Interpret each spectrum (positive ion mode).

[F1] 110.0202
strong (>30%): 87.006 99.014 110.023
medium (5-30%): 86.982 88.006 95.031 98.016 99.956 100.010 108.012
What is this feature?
Reads as magnesium adduct ion (MgC2H7O2Na+). A better scan would help confirm this. Observed at 599 s.

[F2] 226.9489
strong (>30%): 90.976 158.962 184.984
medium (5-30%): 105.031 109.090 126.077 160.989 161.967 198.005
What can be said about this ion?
Reads as inorganic or metal-containing ion. Observed at 596 s.

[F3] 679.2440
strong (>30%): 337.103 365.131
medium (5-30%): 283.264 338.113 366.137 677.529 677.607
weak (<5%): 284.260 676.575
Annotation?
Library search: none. No confident formula. Observed at 564 s.

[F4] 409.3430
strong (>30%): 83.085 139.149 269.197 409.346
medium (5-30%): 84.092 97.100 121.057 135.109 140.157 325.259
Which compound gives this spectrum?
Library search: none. Tentative formulas, best first: C24H45N2O3+ (score 0.20, explains 67%). Fragments with one fitting formula: 139.149 C10H19+, 97.100 C7H13+, 83.085 C6H11+. Observed at 556 s.

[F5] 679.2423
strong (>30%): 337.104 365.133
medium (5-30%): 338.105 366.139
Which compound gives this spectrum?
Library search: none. Tentative formulas, best first: C29H43O18+ (score 0.43, explains 84%). Observed at 592 s.

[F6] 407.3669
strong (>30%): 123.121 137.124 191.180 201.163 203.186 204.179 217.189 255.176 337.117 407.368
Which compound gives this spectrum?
Ion formula probably C30H47+. A better scan would help confirm this. Much of the strong signal is not assigned to this ion. Observed at 535 s.

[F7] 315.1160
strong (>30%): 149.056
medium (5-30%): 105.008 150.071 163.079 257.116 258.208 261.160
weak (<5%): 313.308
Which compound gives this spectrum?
Ion C16H20NaO5+, likely [M+Na]+ of C16H20O5; structure open. A better scan would help confirm this. Observed at 535 s.
Ranked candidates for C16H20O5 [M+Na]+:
- 23% 2-[2-(2-prop-2-ynoxyethoxy)ethoxy]ethyl benzoate, C#CCOCCOCCOCCOC(=O)c1ccccc1
- 77% not listed
Annotated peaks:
- 149.056 = C7H10NaO2+ (C9H10O3 lost)

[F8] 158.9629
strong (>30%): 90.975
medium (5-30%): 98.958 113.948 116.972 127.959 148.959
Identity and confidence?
Reads as salt cluster ion (C2H2O4Na3+). A better scan would help confirm this. Observed at 596 s.

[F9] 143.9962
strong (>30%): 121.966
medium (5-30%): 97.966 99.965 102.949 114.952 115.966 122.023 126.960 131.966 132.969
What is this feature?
Reads as inorganic or metal-containing ion. A better scan would help confirm this. Observed at 599 s.

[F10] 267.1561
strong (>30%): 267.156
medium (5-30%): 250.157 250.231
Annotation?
Ion formula probably C15H23O4+. A better scan would help confirm this. Observed at 556 s.

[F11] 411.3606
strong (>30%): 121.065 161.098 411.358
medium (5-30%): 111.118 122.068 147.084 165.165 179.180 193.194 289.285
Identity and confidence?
Ion formula probably C29H47O+. Observed at 564 s.
Annotated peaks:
- 111.118 = C8H15+
- 121.065 = C8H9O+
- 161.098 = C11H13O+
- 165.165 = C12H21+
- 179.180 = C13H23+
- 193.194 = C14H25+
- 411.358 = precursor

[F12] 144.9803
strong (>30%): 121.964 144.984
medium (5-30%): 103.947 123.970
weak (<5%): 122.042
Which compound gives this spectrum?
Reads as inorganic or metal-containing ion. A better scan would help confirm this. Observed at 570 s.

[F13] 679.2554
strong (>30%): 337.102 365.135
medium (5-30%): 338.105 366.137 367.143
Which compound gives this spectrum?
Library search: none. Tentative formulas, best first: C31H44NaO15+ (score 0.15, explains 93%). Observed at 593 s.

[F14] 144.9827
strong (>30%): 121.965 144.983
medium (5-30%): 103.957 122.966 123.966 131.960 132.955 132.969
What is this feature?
Reads as chromium adduct ion (CrC2H7NO3+). Observed at 593 s.

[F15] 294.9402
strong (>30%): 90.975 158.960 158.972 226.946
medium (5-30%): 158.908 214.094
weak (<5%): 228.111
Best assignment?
Reads as inorganic or metal-containing ion. Observed at 595 s.

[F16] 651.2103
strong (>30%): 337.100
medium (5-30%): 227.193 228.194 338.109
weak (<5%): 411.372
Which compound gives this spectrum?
Ion formula probably C36H36NaO10+. A better scan would help confirm this. Observed at 541 s.

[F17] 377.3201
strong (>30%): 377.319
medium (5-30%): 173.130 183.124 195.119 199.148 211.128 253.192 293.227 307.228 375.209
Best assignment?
Ion formula probably C28H41+. A better scan would help confirm this. Observed at 537 s.

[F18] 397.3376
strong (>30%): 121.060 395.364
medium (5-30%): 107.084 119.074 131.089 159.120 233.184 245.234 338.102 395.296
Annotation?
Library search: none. No confident formula. Observed at 555 s.

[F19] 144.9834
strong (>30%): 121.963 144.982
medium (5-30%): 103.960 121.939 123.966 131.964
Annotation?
Ion formula probably C5H2N2NaS+. A better scan would help confirm this. Much of the strong signal is not assigned to this ion. Observed at 542 s.

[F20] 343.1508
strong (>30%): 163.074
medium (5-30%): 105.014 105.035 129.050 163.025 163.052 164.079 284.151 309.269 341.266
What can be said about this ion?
[M+H]+ of C20H22O5, probably Di(propylene glycol) dibenzoate, CC(COCC(C)OC(=O)c1ccccc1)OC(=O)c1ccccc1. A better scan would help confirm this. Observed at 528 s.
Ranked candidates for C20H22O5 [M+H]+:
- 77% Di(propylene glycol) dibenzoate, CC(COCC(C)OC(=O)c1ccccc1)OC(=O)c1ccccc1
- 3% 3-(3-benzoyloxypropoxy)propyl benzoate, O=C(OCCCOCCCOC(=O)c1ccccc1)c1ccccc1
- 20% not listed
Annotated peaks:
- 105.035 = C7H5O+ benzoyl
- 163.074 = C10H11O2+ from *CC(C)OC(=O)c1ccccc1

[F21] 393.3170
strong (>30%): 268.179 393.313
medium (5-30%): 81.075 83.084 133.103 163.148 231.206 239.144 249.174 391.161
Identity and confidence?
Ion formula probably C28H41O+. A better scan would help confirm this. Observed at 541 s.

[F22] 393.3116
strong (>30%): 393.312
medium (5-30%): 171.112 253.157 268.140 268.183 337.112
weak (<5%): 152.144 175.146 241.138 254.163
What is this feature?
Ion formula probably C28H41O+. A better scan would help confirm this. Observed at 539 s.

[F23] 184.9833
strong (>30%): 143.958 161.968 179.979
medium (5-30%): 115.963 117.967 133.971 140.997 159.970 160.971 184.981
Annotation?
Reads as inorganic or metal-containing ion. A better scan would help confirm this. Observed at 597 s.

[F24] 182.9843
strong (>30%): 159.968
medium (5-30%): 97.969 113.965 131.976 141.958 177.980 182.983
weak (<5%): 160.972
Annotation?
Reads as inorganic or metal-containing ion. Observed at 599 s.

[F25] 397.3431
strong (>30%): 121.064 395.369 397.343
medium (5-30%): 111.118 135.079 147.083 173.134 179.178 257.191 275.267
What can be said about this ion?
Ion formula probably C28H45O+. A better scan would help confirm this. Observed at 552 s.
Ranked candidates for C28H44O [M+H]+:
- 14% Ergosterol, CC(C)C(C)C=CC(C)C1CCC2C3=CC=C4CC(O)CCC4(C)C3CCC21C
- 7% ergosta-5,7,24(28)-trien-3beta-ol, C=C(CCC(C)C1CCC2C3=CC=C4CC(O)CCC4(C)C3CCC21C)C(C)C
- 5% Vitamin D2, C=C1CCC(O)CC1=CC=C1CCCC2(C)C1CCC2C(C)C=CC(C)C(C)C
- 4% CC(C)C(C)C=CC(C)C1CCC2C3CC(=O)C45CC4CCC5(C)C3CCC12C
- 70% not listed
Annotated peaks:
- 111.118 = C8H15+
- 121.064 = C8H9O+
- 135.079 = C9H11O+
- 173.134 = C13H17+
- 179.178 = C13H23+
- 257.191 = C18H25O+ (C10H20 lost)
- 397.343 = precursor

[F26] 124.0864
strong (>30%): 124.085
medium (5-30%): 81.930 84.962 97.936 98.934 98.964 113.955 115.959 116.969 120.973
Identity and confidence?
Reads as inorganic or metal-containing ion. A better scan would help confirm this. Observed at 598 s.

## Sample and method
Source given for the study: environmental samples
Instrument: maXis
This injection: material: soil swab near human cadaver; treatment: cadaver decomposition; method: reverse phase C18, positive ESI, maXis II; setting: temperate forest facility
Data set: Postmortem interval prediction using metabolomics - Soil samples during body decomposition
